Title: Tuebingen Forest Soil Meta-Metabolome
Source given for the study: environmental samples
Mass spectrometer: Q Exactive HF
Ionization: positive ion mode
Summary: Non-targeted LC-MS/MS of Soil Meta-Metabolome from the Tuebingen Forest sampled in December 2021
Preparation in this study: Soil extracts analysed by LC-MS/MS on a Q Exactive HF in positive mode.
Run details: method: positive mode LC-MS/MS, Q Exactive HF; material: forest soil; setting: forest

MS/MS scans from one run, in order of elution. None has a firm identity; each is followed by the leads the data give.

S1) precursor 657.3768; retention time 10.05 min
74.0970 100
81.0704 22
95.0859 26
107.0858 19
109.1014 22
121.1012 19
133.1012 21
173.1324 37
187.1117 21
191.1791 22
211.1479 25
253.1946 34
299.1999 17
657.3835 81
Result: Fragments with one fitting formula: 109.1014 C8H13+, 107.0858 C8H11+, 95.0859 C7H11+, 81.0704 C6H9+. No confident formula. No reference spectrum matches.

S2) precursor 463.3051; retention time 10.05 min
69.0706 47 C5H9+
74.0970 95
81.0704 58 C6H9+
93.0704 50 C7H9+
95.0860 76 C7H11+
107.0858 52 C8H11+
109.1015 62 C8H13+
121.1014 56
133.1013 61
135.1167 46
177.0546 100 C10H9O3+
187.1120 60 C13H15O+
197.0423 48
315.1949 40 C20H27O3+
Result: Ion formula probably C27H43O6+. Confidence 0.82.

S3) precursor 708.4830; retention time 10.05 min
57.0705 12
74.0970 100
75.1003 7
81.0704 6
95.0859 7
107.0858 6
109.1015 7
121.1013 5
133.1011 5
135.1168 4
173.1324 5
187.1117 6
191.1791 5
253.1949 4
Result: Fragments with one fitting formula: 109.1015 C8H13+, 107.0858 C8H11+, 95.0859 C7H11+, 81.0704 C6H9+. No confident formula. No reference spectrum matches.
